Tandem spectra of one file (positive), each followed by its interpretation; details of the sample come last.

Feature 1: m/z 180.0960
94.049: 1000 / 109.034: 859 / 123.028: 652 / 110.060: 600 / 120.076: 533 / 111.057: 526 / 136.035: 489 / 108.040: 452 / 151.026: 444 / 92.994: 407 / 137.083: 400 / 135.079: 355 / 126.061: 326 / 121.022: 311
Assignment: Neutral losses: C3H9N to 121.022. No formula scored well. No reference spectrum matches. Eluted at 4.2 min.

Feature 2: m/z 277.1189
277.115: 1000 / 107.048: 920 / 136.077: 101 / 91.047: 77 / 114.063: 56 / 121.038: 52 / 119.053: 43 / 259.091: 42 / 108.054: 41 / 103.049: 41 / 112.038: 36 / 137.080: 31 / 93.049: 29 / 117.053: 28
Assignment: Tentative formulas, best first: C14H17N2O4+ (score 0.66, explains 53%). If right, neutral C14H16N2O4, [M+H]+. Assuming C14H17N2O4+: fragments: 136.077 C8H10NO+, 107.048 C7H7O+, 103.049 C3H7N2O2+. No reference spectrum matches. Eluted at 4.3 min.

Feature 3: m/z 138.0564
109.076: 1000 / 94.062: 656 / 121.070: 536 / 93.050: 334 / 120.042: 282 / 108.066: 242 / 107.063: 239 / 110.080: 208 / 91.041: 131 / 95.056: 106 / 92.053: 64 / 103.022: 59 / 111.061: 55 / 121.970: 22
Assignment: Best ion formula, uncertain: C7H8NO2+. A better scan would help confirm this. Much of the strong signal is not assigned to this ion. Eluted at 4.5 min.

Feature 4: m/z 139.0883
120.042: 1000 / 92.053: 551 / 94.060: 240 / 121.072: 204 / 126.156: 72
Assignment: Best ion formula, uncertain: C7H11N2O+. A better scan would help confirm this. Much of the strong signal is not assigned to this ion. Eluted at 4.3 min.

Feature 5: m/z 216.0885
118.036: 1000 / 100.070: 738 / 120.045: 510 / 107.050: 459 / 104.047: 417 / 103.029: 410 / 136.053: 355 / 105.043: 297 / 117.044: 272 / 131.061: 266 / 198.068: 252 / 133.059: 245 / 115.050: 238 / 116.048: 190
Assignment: Low-mass fragments fit 107.050 C7H7O+. No formula scored well. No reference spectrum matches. Eluted at 4.1 min.

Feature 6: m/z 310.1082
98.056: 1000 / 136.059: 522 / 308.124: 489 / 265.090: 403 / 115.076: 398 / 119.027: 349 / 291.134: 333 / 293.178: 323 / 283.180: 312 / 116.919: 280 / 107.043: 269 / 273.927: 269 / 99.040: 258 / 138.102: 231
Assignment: Low-mass fragments fit 115.076 C6H11O2+. No formula scored well. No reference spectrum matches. Eluted at 4.6 min.

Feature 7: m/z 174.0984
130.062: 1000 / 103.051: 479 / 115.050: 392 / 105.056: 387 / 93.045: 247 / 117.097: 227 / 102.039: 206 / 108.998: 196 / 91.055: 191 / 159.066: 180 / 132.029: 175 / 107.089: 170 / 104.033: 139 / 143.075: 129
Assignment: Low-mass fragments fit 115.050 C4H7N2O2+, 104.033 C3H6NO3+. No formula scored well. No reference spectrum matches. Eluted at 4.3 min.

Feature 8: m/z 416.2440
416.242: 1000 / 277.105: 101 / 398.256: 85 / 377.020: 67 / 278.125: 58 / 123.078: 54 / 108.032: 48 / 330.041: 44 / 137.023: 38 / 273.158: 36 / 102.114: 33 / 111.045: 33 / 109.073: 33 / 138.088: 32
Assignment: Low-mass fragments fit 111.045 C6H7O2+. No formula scored well. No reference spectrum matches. Eluted at 4.4 min.

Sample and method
Organism: Bacillus velezensis
Mass spectrometer: micrOTOF-Q II
Preparation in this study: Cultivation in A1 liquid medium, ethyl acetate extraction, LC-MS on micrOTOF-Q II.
This injection: medium: A1 liquid medium; extract: ethyl acetate; material: culture extract
Study: Dataset Creation from GNPS Molcular Networking - LOTE03
